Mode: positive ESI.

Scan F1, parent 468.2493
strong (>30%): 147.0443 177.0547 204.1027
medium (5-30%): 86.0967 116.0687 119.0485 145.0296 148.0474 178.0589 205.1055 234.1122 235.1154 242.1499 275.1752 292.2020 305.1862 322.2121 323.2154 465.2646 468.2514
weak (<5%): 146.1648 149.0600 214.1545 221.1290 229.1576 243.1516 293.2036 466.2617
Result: Tentatively COc1cc(C=CC(=O)NCCCCN(CCCN)C(=O)C=Cc2ccc(O)cc2)ccc1O or a related isomer (C26H33N3O5, [M+H]+). It comes off at 234 s.
Ranked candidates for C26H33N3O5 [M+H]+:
- COc1cc(C=CC(=O)NCCCCN(CCCN)C(=O)C=Cc2ccc(O)cc2)ccc1O 0.12
- COc1cc(C=CC(=O)NCCCCNCCCNC(=O)C=Cc2ccc(O)cc2)ccc1O 0.11
- COc1cc(C=CC(=O)N(CCCCN)CCCNC(=O)C=Cc2ccc(O)cc2)ccc1O 0.10
- COc1cc(C=CC(=O)NCCCNCCCCNC(=O)C=Cc2ccc(O)cc2)ccc1O 0.05
- not listed 0.62
Annotated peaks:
- 86.0967 C5H12N+
- 119.0485 C8H7O+
- 146.1648 C7H20N3+
- 147.0443 C9H7O2+
- 149.0600 C9H9O2+
- 177.0547 C10H9O3+
- 204.1027 C12H14NO2+
- 214.1545 C10H20N3O2+
- 221.1290 C12H17N2O2+
- 234.1122 C13H16NO3+
- 242.1499 C11H20N3O3+
- 275.1752 C16H23N2O2+
- 292.2020 C16H26N3O2+
- 305.1862 C17H25N2O3+
- 322.2121 C17H28N3O3+
- 468.2514 C26H34N3O5+ (precursor)

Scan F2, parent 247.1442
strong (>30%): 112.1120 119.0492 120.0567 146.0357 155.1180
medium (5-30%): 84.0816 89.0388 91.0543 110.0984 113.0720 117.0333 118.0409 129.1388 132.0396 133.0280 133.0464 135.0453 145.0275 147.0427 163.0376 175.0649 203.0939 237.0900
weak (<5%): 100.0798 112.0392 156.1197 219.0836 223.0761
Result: Formula candidates: C14H19N2O2+ 0.54. Assuming C14H19N2O2+: fragments: 155.1180 C8H15N2O+, 145.0275 C9H5O2+, 133.0280 C8H5O2+, 119.0492 C8H7O+, 117.0333 C8H5O+, 112.1120 C7H14N+, 112.0392 C5H6NO2+, 91.0543 C7H7+, 89.0388 C7H5+, 84.0816 C5H10N+. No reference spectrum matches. It comes off at 207 s.

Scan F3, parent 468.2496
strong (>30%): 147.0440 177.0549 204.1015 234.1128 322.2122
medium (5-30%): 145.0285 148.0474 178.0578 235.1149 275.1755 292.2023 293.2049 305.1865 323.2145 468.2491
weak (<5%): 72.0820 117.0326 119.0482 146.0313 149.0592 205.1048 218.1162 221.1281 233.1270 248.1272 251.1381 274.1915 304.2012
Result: Tentatively COc1cc(C=CC(=O)NCCCCN(CCCN)C(=O)C=Cc2ccc(O)cc2)ccc1O or a related isomer (C26H33N3O5, [M+H]+). Likely class: Cinnamic acids and derivatives. It comes off at 233 s.
Ranked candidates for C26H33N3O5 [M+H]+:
- COc1cc(C=CC(=O)NCCCCN(CCCN)C(=O)C=Cc2ccc(O)cc2)ccc1O 0.12
- COc1cc(C=CC(=O)NCCCCNCCCNC(=O)C=Cc2ccc(O)cc2)ccc1O 0.11
- COc1cc(C=CC(=O)N(CCCCN)CCCNC(=O)C=Cc2ccc(O)cc2)ccc1O 0.10
- COc1cc(C=CC(=O)NCCCNCCCCNC(=O)C=Cc2ccc(O)cc2)ccc1O 0.05
- not listed 0.62
Annotated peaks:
- 145.0285 C9H5O2+
- 147.0440 C9H7O2+
- 177.0549 C10H9O3+
- 204.1015 C12H14NO2+
- 234.1128 C13H16NO3+
- 275.1755 C16H23N2O2+
- 292.2023 C16H26N3O2+
- 304.2012 C17H26N3O2+
- 305.1865 C17H25N2O3+
- 322.2122 C17H28N3O3+
- 468.2491 C26H34N3O5+ (precursor)

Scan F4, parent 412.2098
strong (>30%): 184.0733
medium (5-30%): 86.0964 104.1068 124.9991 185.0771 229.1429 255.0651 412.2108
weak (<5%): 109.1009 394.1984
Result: A weak lead: LPC 9:1;O, C17H34NO8P, [M+H]+. It comes off at 213 s.
Annotated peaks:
- 86.0964 C5H12N+
- 104.1068 C5H14NO+
- 124.9991 C2H6O4P+
- 184.0733 C5H15NO4P+
- 229.1429 C12H21O4+
- 412.2108 C17H35NO8P+ (precursor)

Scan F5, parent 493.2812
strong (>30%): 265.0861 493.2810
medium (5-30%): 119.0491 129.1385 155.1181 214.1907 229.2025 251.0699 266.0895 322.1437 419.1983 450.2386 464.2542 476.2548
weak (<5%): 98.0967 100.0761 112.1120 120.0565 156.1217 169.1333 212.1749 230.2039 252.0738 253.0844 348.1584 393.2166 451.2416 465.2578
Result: Tentatively O=C1C2c3cc(ccc3OC2c2ccc(O)cc2)C2CC(O)=NCCCN1CCCCNCCCN2 or a related isomer (C28H36N4O4, [M+H]+). It comes off at 208 s.
Ranked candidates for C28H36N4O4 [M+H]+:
- O=C1C2c3cc(ccc3OC2c2ccc(O)cc2)C2CC(O)=NCCCN1CCCCNCCCN2 0.35
- O=C1CC2NCCCNCCCCN(CCCN1)C(=O)C=Cc1ccc(O)c(c1)Oc1ccc2cc1 0.12
- O=C1CC2NCCCNCCCCN(CCCN1)C(=O)C1c3c(cccc32)OC1c1ccc(O)cc1 0.11
- O=C1CC2NCCCCNCCCN(CCCN1)C(=O)C1c3cc2ccc3OC1c1ccc(O)cc1 0.06
- not listed 0.36
Annotated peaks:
- 119.0491 C8H7O+
- 129.1385 C7H17N2+
- 155.1181 C8H15N2O+
- 212.1749 C11H22N3O+
- 214.1907 C11H24N3O+
- 229.2025 C11H25N4O+
- 251.0699 C16H11O3+
- 265.0861 C17H13O3+
- 322.1437 C20H20NO3+
- 419.1983 C25H27N2O4+ loss of C3H10N2
- 450.2386 C26H32N3O4+ loss of C2H5N
- 464.2542 C27H34N3O4+ loss of CH3N
- 476.2548 C28H34N3O4+ loss of NH3
- 493.2810 C28H37N4O4+ (precursor)

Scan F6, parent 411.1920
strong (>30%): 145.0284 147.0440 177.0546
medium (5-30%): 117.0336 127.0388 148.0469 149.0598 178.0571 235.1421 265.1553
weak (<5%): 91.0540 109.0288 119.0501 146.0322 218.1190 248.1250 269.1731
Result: [M+H]+ of C23H26N2O5, probably COc1cc(C=CC(=O)NCCCCNC(=O)C=Cc2ccc(O)cc2)ccc1O. Likely class: Cinnamic acids and derivatives. It comes off at 264 s.
Ranked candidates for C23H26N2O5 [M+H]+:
- COc1cc(C=CC(=O)NCCCCNC(=O)C=Cc2ccc(O)cc2)ccc1O 0.72
- Coumaroyl feruloylputrescine, COc1cc(C=CC(=O)N(CCCCN)C(=O)C=Cc2ccc(O)cc2)ccc1O 0.04
- not listed 0.24
Annotated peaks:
- 117.0336 C8H5O+
- 127.0388 C6H7O3+
- 145.0284 C9H5O2+
- 147.0440 C9H7O2+ coumaroyl acylium
- 149.0598 C9H9O2+
- 177.0546 C10H9O3+ feruloyl acylium
- 265.1553 C14H21N2O3+

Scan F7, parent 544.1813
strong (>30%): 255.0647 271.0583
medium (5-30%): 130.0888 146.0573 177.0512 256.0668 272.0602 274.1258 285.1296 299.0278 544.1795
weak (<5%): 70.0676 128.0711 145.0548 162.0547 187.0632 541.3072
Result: Ion C27H30NO11+, likely [M+H]+ of C27H29NO11; structure open. It comes off at 235 s.

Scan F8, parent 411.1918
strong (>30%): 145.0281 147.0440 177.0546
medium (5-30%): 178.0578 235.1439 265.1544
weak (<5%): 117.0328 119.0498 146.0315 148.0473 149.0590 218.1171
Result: [M+H]+ of C23H26N2O5, probably COc1cc(C=CC(=O)NCCCCNC(=O)C=Cc2ccc(O)cc2)ccc1O. Likely class: Cinnamic acids and derivatives. It comes off at 270 s.
Ranked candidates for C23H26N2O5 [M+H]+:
- COc1cc(C=CC(=O)NCCCCNC(=O)C=Cc2ccc(O)cc2)ccc1O 0.72
- Coumaroyl feruloylputrescine, COc1cc(C=CC(=O)N(CCCCN)C(=O)C=Cc2ccc(O)cc2)ccc1O 0.04
- not listed 0.24
Annotated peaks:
- 145.0281 C9H5O2+
- 147.0440 C9H7O2+ coumaroyl acylium
- 149.0590 C9H9O2+
- 177.0546 C10H9O3+ feruloyl acylium
- 235.1439 C13H19N2O2+ from *NCCCCNC(=O)C=Cc1ccc(O)cc1
- 265.1544 C14H21N2O3+

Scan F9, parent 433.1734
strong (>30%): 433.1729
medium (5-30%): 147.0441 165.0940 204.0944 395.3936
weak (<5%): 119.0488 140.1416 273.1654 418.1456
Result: Tentative composition C23H26N2NaO5+. It comes off at 271 s.

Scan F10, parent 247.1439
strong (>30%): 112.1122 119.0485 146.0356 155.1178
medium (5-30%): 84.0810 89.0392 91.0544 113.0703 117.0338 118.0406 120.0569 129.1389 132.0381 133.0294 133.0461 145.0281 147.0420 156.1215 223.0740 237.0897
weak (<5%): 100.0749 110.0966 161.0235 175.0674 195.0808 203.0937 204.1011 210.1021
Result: Formula candidates: C14H19N2O2+ 0.75. Assuming C14H19N2O2+: fragment formulas: 204.1011 C12H14NO2+, 155.1178 C8H15N2O+, 145.0281 C9H5O2+, 119.0485 C8H7O+, 117.0338 C8H5O+, 113.0703 C5H9N2O+, 112.1122 C7H14N+, 91.0544 C7H7+, 89.0392 C7H5+, 84.0810 C5H10N+. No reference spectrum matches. It comes off at 210 s.

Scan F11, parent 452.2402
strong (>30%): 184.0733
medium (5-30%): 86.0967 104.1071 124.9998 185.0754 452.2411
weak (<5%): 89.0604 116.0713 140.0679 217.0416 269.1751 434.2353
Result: A weak lead: LPC 12:2;O, C20H38NO8P, [M+H]+. It comes off at 261 s.
Annotated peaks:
- 86.0967 C5H12N+
- 104.1071 C5H14NO+
- 124.9998 C2H6O4P+
- 184.0733 C5H15NO4P+
- 452.2411 C20H39NO8P+ (precursor)

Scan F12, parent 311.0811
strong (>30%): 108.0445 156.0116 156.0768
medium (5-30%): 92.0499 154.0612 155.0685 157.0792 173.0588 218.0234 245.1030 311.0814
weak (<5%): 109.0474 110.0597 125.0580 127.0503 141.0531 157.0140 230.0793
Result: [M+H]+ of C12H14N4O4S, probably Sulfadimethoxine, COc1cc(NS(=O)(=O)c2ccc(N)cc2)nc(OC)n1. Likely class: Benzene and substituted derivatives. It comes off at 262 s.
Ranked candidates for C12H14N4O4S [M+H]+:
- Sulfadimethoxine, COc1cc(NS(=O)(=O)c2ccc(N)cc2)nc(OC)n1 0.79
- sulphamoprine, COc1cc(OC)nc(NS(=O)(=O)c2ccc(N)cc2)n1 0.09
- Sulfadoxine, COc1ncnc(NS(=O)(=O)c2ccc(N)cc2)c1OC 0.05
- not listed 0.07
Annotated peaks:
- 92.0499 C6H6N+ from *c1ccc(N)cc1
- 108.0445 C6H6NO+
- 154.0612 C6H8N3O2+ from *Nc1cc(OC)nc(OC)n1
- 156.0116 C6H6NO2S+ from *S(=O)(=O)c1ccc(N)cc1
- 156.0768 C6H10N3O2+ from *Nc1cc(OC)nc(OC)n1
- 218.0234 C6H8N3O4S+ from *S(=O)(=O)Nc1cc(OC)nc(OC)n1
- 245.1030 C12H13N4O2+ loss of H2O2S
- 311.0814 C12H15N4O4S+ (precursor)

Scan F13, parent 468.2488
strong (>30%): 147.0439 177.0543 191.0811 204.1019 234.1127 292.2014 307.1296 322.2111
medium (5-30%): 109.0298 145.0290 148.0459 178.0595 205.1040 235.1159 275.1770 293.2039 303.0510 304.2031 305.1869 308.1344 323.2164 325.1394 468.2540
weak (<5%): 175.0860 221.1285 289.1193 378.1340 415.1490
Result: Tentatively COc1cc(C=CC(=O)NCCCCNCCCNC(=O)C=Cc2ccc(O)cc2)ccc1O or a related isomer (C26H33N3O5, [M+H]+). It comes off at 227 s.
Ranked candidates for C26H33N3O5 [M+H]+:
- COc1cc(C=CC(=O)N(CCCCN)CCCNC(=O)C=Cc2ccc(O)cc2)ccc1O 0.08
- COc1cc(C=CC(=O)NCCCNCCCCNC(=O)C=Cc2ccc(O)cc2)ccc1O 0.06
- COc1cc(C=CC(=O)NCCCCNCCCNC(=O)C=Cc2ccc(O)cc2)ccc1O 0.06
- COc1cc(C=CC(=O)NCCCN(CCCCN)C(=O)C=Cc2ccc(O)cc2)ccc1O 0.03
- not listed 0.77
Annotated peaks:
- 145.0290 C9H5O2+
- 147.0439 C9H7O2+
- 175.0860 C10H11N2O+
- 177.0543 C10H9O3+
- 191.0811 C10H11N2O2+
- 204.1019 C12H14NO2+
- 221.1285 C12H17N2O2+
- 234.1127 C13H16NO3+
- 289.1193 C15H17N2O4+
- 292.2014 C16H26N3O2+
- 305.1869 C17H25N2O3+
- 307.1296 C15H19N2O5+
- 322.2111 C17H28N3O3+
- 468.2540 C26H34N3O5+ (precursor)

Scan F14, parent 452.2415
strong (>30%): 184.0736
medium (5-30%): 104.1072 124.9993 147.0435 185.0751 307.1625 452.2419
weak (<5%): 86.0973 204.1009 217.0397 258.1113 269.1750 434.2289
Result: A weak lead: LPC 12:2;O, C20H38NO8P, [M+H]+. It comes off at 263 s.
Annotated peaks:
- 104.1072 C5H14NO+
- 124.9993 C2H6O4P+
- 147.0435 C9H7O2+
- 184.0736 C5H15NO4P+
- 204.1009 C12H14NO2+
- 434.2289 C20H37NO7P+ loss of H2O
- 452.2419 C20H39NO8P+ (precursor)

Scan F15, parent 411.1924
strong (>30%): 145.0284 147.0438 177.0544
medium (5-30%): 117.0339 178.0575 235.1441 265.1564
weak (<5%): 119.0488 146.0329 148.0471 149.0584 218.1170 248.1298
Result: [M+H]+ of C23H26N2O5, probably COc1cc(C=CC(=O)NCCCCNC(=O)C=Cc2ccc(O)cc2)ccc1O. Likely class: Cinnamic acids and derivatives. It comes off at 263 s.
Ranked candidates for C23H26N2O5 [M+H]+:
- COc1cc(C=CC(=O)NCCCCNC(=O)C=Cc2ccc(O)cc2)ccc1O 0.72
- Coumaroyl feruloylputrescine, COc1cc(C=CC(=O)N(CCCCN)C(=O)C=Cc2ccc(O)cc2)ccc1O 0.04
- not listed 0.24
Annotated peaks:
- 117.0339 C8H5O+
- 145.0284 C9H5O2+
- 147.0438 C9H7O2+ coumaroyl acylium
- 177.0544 C10H9O3+ feruloyl acylium
- 218.1170 C13H16NO2+ from *CCCCNC(=O)C=Cc1ccc(O)cc1
- 235.1441 C13H19N2O2+ from *NCCCCNC(=O)C=Cc1ccc(O)cc1

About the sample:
Source given for the study: food metagenome
MS platform: maXis
Study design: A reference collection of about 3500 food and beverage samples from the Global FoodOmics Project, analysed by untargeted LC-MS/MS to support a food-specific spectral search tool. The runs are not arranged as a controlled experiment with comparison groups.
This injection: material: food and beverage; method: C18 RP-UHPLC, Bruker maXis Impact Q-TOF, positive mode LC-MS/MS; extract: ethanol
Title: Global Foodomics dataset 3500
Repository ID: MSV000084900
